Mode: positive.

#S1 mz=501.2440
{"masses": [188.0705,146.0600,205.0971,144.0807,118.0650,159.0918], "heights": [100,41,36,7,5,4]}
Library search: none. Candidate ion formulas, none certain: C23H37N2O10+ (score 0.76, explains 100%). Under C23H37N2O10+: fragments: 205.0971 C11H13N2O2+, 188.0705 C11H10NO2+, 159.0918 C10H11N2+, 146.0600 C9H8NO+, 144.0807 C10H10N+, 118.0650 C8H8N+. RT 7.6 min.

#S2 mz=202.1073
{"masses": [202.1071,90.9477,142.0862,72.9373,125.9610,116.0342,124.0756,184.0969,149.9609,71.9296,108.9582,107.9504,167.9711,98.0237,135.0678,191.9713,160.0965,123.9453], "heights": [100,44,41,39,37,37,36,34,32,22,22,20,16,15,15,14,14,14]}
Composition C9H16NO4+; not identified further. RT 7.3 min.

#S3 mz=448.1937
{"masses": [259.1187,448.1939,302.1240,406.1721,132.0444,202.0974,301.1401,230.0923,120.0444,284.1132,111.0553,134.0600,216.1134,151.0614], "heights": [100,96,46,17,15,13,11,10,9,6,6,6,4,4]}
[M+H]+ of C19H25N7O6; best candidate, uncertain: NC1=NC2NCC(CNc3ccc(C(=O)NC(CCC(=O)O)C(=O)O)cc3)NC2C(=O)N1. Estimated probability 0.59. RT 7.6 min.
Annotated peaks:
- 111.0553 C5H7N2O+
- 120.0444 C7H6NO+
- 132.0444 C8H6NO+
- 134.0600 C8H8NO+
- 151.0614 C6H7N4O+
- 202.0974 C11H12N3O+
- 216.1134 C12H14N3O+
- 230.0923 C12H12N3O2+
- 302.1240 C14H16N5O3+
- 406.1721 C18H24N5O6+ (loss of CH2N2)
- 448.1939 C19H26N7O6+ precursor
Ranked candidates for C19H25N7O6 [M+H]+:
- 0.59 NC1=NC2NCC(CNc3ccc(C(=O)NC(CCC(=O)O)C(=O)O)cc3)NC2C(=O)N1
- 0.41 none of these

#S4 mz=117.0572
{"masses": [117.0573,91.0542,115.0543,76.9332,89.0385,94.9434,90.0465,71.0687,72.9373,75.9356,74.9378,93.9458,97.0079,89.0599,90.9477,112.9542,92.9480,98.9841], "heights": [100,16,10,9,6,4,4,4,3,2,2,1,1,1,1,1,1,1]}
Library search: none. Formula: undetermined. Neutral losses: HCN to 90.0465. Low-mass fragments fit 89.0385 C7H5+. RT 7.6 min.

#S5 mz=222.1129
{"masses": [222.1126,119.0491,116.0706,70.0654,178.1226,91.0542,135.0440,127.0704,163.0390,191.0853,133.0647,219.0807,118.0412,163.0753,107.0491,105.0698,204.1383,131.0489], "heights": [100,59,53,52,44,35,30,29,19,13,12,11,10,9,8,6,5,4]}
Tentative composition C12H16NO3+. Estimated probability 0.61. RT 7.5 min.
Annotated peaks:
- 70.0654 C4H8N+
- 91.0542 C7H7+
- 105.0698 C8H9+
- 107.0491 C7H7O+
- 116.0706 C5H10NO2+
- 118.0412 C8H6O+•
- 119.0491 C8H7O+
- 131.0489 C9H7O+ (loss of C3H9NO2)
- 133.0647 C9H9O+ (loss of C3H7NO2)
- 135.0440 C8H7O2+ (loss of C4H9NO)
- 163.0390 C9H7O3+ (loss of C3H9N)
- 163.0753 C10H11O2+ (loss of C2H5NO)
- 178.1226 C11H16NO+ (loss of CO2)
- 222.1126 C12H16NO3+ precursor

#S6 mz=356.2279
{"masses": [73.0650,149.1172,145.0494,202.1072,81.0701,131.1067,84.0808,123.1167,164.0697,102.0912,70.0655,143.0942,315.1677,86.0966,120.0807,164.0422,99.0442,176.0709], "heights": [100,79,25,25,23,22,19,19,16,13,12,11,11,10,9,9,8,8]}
Tentative composition C15H34NO8+. This spectrum alone may not be enough to confirm it. Estimated probability 0.59. RT 7.9 min.
Annotated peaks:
- 73.0650 C4H9O+
- 81.0701 C6H9+
- 99.0442 C5H7O2+
- 123.1167 C9H15+
- 131.1067 C7H15O2+
- 145.0494 C6H9O4+
- 149.1172 C7H17O3+
- 164.0697 C9H10NO2+
- 176.0709 C10H10NO2+

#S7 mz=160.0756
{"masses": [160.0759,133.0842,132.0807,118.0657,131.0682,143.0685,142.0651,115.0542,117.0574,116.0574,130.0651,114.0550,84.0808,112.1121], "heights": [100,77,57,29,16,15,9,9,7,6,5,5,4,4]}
[M+H]+ of C10H9NO, probably Indole-3-acetaldehyde, O=CCc1c[nH]c2ccccc12. RT 7.6 min.

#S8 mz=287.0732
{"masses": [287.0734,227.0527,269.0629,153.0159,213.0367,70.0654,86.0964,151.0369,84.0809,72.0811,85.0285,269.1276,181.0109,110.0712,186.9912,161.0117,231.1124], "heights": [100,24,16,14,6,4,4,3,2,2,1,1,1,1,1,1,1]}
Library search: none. Formula: undetermined. Neutral losses: H2O to 269.0629, C2H4O2 to 227.0527. Low-mass fragments fit 86.0964 C5H12N+, 85.0285 C4H5O2+, 84.0809 C5H10N+, 72.0811 C4H10N+, 70.0654 C4H8N+. Often a marker: 86.0964 (leucine or isoleucine immonium), 70.0654 (proline immonium); isomers are possible. RT 7.7 min.

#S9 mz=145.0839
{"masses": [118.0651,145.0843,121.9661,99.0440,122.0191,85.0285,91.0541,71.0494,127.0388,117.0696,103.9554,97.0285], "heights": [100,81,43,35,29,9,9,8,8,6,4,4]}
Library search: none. Formula: undetermined. Low-mass fragments fit 99.0440 C5H7O2+, 85.0285 C4H5O2+, 71.0494 C4H7O+. RT 7.6 min.

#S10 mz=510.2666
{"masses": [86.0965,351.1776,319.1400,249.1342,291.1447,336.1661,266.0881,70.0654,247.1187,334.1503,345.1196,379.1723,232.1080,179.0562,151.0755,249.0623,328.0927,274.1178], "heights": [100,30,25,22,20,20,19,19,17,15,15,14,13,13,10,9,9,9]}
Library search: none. Formula: undetermined. Low-mass fragments fit 86.0965 C5H12N+, 70.0654 C4H8N+. Often a marker: 86.0965 (leucine or isoleucine immonium), 70.0654 (proline immonium); isomers are possible. RT 7.8 min.

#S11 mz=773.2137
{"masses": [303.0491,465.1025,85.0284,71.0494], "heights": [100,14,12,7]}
C33H41O21+; most likely C33H40O21 as [M+H]+. No structure assigned. Estimated probability 1.00. RT 7.9 min.
Annotated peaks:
- 71.0494 C4H7O+
- 85.0284 C4H5O2+
- 303.0491 C15H11O7+
- 465.1025 C21H21O12+
Ranked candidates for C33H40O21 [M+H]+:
- 0.08 CC1OC(OC2C(Oc3c(-c4ccc(O)c(O)c4)oc4cc(OC5OC(CO)C(O)C(O)C5O)cc(O)c4c3=O)OC(CO)C(O)C2O)C(O)C(O)C1O
- 0.04 CC1OC(OCC2OC(Oc3c(-c4ccc(O)cc4)oc4cc(O)c(OC5OC(CO)C(O)C(O)C5O)c(O)c4c3=O)C(O)C(O)C2O)C(O)C(O)C1O
- 0.03 CC1OC(OCC2OC(Oc3cc(O)c4c(=O)c(OC5OC(CO)C(O)C(O)C5O)c(-c5ccc(O)c(O)c5)oc4c3)C(O)C(O)C2O)C(O)C(O)C1O
- 0.85 none of these

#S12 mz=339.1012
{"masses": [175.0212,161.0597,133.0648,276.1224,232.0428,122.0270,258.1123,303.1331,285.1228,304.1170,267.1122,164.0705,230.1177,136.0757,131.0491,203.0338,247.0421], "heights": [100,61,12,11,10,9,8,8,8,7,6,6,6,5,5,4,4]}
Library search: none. Candidate ion formulas, none certain: C15H19N2O5S+ (score 0.23, explains 80%). RT 7.7 min.

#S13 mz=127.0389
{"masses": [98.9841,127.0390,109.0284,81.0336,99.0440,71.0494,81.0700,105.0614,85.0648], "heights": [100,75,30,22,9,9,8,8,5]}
Composition C6H7O3+; not identified further. RT 7.4 min.

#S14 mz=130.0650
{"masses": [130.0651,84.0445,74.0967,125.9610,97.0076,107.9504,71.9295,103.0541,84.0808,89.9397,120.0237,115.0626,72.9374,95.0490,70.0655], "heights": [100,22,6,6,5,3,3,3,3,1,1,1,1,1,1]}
Composition C9H8N+; not identified further. This scan alone may not settle the call. RT 7.6 min.

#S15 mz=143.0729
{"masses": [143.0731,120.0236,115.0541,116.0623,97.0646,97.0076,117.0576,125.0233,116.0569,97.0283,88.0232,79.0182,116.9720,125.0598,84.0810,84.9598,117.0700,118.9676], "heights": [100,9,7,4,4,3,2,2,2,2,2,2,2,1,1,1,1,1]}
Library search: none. Formula: undetermined. Neutral losses: HCN to 116.0623. Low-mass fragments fit 115.0541 C9H7+. RT 7.6 min.

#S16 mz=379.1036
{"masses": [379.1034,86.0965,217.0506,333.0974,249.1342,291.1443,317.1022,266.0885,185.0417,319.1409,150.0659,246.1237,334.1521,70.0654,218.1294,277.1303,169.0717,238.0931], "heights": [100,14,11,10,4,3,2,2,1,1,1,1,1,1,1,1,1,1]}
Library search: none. Formula: undetermined. Neutral losses: CH2O2 to 333.0974, C6H10O5 to 217.0506. Low-mass fragments fit 86.0965 C5H12N+, 70.0654 C4H8N+. Often a marker: 86.0965 (leucine or isoleucine immonium); isomers are possible. RT 7.9 min.

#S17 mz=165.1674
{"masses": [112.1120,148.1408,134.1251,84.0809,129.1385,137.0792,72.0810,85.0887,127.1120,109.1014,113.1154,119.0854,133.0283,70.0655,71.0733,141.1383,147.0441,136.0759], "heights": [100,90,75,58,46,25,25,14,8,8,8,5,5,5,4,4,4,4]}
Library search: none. Formula: undetermined. Neutral losses: NH3 to 148.1408, CH5N to 134.1251. RT 7.5 min.

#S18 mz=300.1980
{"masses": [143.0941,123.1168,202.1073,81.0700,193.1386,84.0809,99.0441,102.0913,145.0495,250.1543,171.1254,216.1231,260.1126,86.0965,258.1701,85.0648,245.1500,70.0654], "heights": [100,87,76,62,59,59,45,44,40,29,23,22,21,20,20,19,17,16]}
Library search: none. Formula: undetermined. Low-mass fragments fit 123.1168 C9H15+, 102.0913 C5H12NO+, 99.0441 C5H7O2+, 86.0965 C5H12N+, 85.0648 C5H9O+, 84.0809 C5H10N+, 81.0700 C6H9+, 70.0654 C4H8N+. Often a marker: 86.0965 (leucine or isoleucine immonium), 84.0809 (lysine or pipecolate immonium), 70.0654 (proline immonium); isomers are possible. RT 7.8 min.

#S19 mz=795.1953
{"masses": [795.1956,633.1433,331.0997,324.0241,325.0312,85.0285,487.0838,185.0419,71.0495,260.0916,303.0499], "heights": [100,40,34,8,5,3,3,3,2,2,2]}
C33H40NaO21+; most likely C33H40O21 as [M+Na]+. No structure assigned. Estimated probability 0.98. RT 7.9 min.
Annotated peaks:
- 71.0495 C4H7O+
- 85.0285 C4H5O2+
- 185.0419 C6H10NaO5+
- 303.0499 C15H11O7+
- 324.0241 C15H9NaO7+•
- 325.0312 C15H10NaO7+
- 331.0997 C12H20NaO9+
- 487.0838 C21H20NaO12+
- 633.1433 C27H30NaO16+
- 795.1956 C33H40NaO21+ precursor
Ranked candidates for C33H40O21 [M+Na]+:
- 0.15 quercetin 3-rutinoside-7-galactoside, CC1OC(OCC2OC(Oc3c(-c4ccc(O)c(O)c4)oc4cc(OC5OC(CO)C(O)C(O)C5O)cc(O)c4c3=O)C(O)C(O)C2O)C(O)C(O)C1O
- 0.06 CC1OC(Oc2cc(O)c3c(=O)c(OC4OC(CO)C(O)C(O)C4O)c(-c4ccc(O)c(O)c4)oc3c2)C(O)C(O)C1OC1OC(CO)C(O)C(O)C1O
- 0.79 none of these

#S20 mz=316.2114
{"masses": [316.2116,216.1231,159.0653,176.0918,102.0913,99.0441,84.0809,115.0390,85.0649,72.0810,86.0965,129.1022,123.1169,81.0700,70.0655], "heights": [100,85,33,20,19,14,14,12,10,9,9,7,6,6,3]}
[M+H]+ of C16H29NO5; best candidate, uncertain: COC(=O)CCC(=O)OCCN1C(C)(C)CC(O)CC1(C)C. Estimated probability 0.64. RT 7.6 min.
Annotated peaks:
- 70.0655 C4H8N+
- 72.0810 C4H10N+
- 81.0700 C6H9+
- 84.0809 C5H10N+
- 85.0649 C5H9O+
- 86.0965 C5H12N+
- 99.0441 C5H7O2+
- 102.0913 C5H12NO+
- 115.0390 C5H7O3+
- 123.1169 C9H15+
- 159.0653 C7H11O4+
- 176.0918 C7H14NO4+
- 216.1231 C10H18NO4+
- 316.2116 C16H30NO5+ precursor
Ranked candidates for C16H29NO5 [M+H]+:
- 0.64 COC(=O)CCC(=O)OCCN1C(C)(C)CC(O)CC1(C)C
- 0.06 C=C(CC(=O)OC)OOCCN1C(C)(C)CC(O)CC1(C)C
- 0.03 COC(=O)CCC(=O)OCCN1C(C)(C)CCC(O)C1(C)C
- 0.27 none of these

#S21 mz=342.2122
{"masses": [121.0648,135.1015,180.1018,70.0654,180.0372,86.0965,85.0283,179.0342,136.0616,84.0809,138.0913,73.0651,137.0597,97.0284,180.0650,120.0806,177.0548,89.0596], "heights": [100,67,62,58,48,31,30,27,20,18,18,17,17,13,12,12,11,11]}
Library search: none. Candidate ion formulas, none certain: C14H32NO8+ (score 0.59, explains 86%). Under C14H32NO8+: fragments: 180.1018 C10H14NO2+, 180.0650 C9H10NO3+, 177.0548 C10H9O3+, 137.0597 C8H9O2+, 135.1015 C6H15O3+, 121.0648 C8H9O+, 97.0284 C5H5O2+, 89.0596 C4H9O2+, 85.0283 C4H5O2+, 73.0651 C4H9O+. RT 7.7 min.

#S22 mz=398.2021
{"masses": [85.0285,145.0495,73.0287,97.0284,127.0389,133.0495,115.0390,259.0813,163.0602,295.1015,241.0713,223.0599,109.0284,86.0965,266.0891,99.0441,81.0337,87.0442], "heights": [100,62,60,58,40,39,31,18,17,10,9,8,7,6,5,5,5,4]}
[M+NH4]+ of C16H28O10; a weak lead is C=C(C)CCOC1OC(COC2OCC(O)C(O)C2O)C(O)C(O)C1O or something close to it. Estimated probability 0.52. RT 8.0 min.
Annotated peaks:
- 73.0287 C3H5O2+
- 81.0337 C5H5O+
- 85.0285 C4H5O2+
- 87.0442 C4H7O2+
- 97.0284 C5H5O2+
- 99.0441 C5H7O2+
- 109.0284 C6H5O2+
- 115.0390 C5H7O3+
- 127.0389 C6H7O3+
- 133.0495 C5H9O4+
- 145.0495 C6H9O4+
- 163.0602 C6H11O5+
- 295.1015 C11H19O9+
Ranked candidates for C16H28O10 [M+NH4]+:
- 0.08 C=C(C)CCOC1OC(COC2OCC(O)C(O)C2O)C(O)C(O)C1O
- 0.05 C=C(C)CCOC1OC(COC2OC(CO)C(O)C2O)C(O)C(O)C1O
- 0.05 CCC=CCOC1OC(COC2OCC(O)C(O)C2O)C(O)C(O)C1O
- 0.82 none of these

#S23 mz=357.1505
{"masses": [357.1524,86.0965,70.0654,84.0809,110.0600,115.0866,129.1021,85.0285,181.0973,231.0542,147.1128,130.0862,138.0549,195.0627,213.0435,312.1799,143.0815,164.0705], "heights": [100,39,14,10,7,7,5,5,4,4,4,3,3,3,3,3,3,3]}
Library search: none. Candidate ion formulas, none certain: C12H25N2O10+ (score 0.30, explains 81%). Low-mass fragments fit 147.1128 C6H15N2O2+, 143.0815 C6H11N2O2+, 138.0549 C7H8NO2+, 130.0862 C6H12NO2+, 129.1021 C6H13N2O+, 115.0866 C5H11N2O+, 110.0600 C6H8NO+, 86.0965 C5H12N+, 85.0285 C4H5O2+, 84.0809 C5H10N+, 70.0654 C4H8N+. Often a marker: 86.0965 (leucine or isoleucine immonium), 84.0809 (lysine or pipecolate immonium), 70.0654 (proline immonium); isomers are possible. RT 7.8 min.

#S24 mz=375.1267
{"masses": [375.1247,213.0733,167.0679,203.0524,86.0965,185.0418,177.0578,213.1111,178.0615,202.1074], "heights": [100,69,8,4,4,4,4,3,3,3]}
C14H24NaO10+; most likely C14H24O10 as [M+Na]+. No structure assigned. Estimated probability 0.80. RT 8.0 min.
Annotated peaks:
- 167.0679 C7H12NaO3+
- 185.0418 C6H10NaO5+
- 203.0524 C6H12NaO6+
- 213.0733 C8H14NaO5+
- 375.1247 C14H24NaO10+ precursor

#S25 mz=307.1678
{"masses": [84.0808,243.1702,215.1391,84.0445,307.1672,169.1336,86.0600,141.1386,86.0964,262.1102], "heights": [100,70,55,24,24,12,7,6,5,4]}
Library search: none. Candidate ion formulas, none certain: C13H27N2O4S+ (score 0.73, explains 98%). The first would be C13H26N2O4S as [M+H]+. Under C13H27N2O4S+: assigned ions: 262.1102 C11H20NO4S+, 243.1702 C12H23N2O3+, 215.1391 C10H19N2O3+, 169.1336 C9H17N2O+, 141.1386 C8H17N2+, 86.0964 C5H12N+, 86.0600 C4H8NO+, 84.0808 C5H10N+, 84.0445 C4H6NO+. RT 7.3 min.

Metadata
Organism: Solanum lycopersicum
Instrument: Q Exactive
Time: 3 days post planting
Material: Seedling
Method: Scherzo column, positive ESI, Q Exactive
Extract: methanol-water (1:1)
Title: Tomato Endophyte Positive Mode
MassIVE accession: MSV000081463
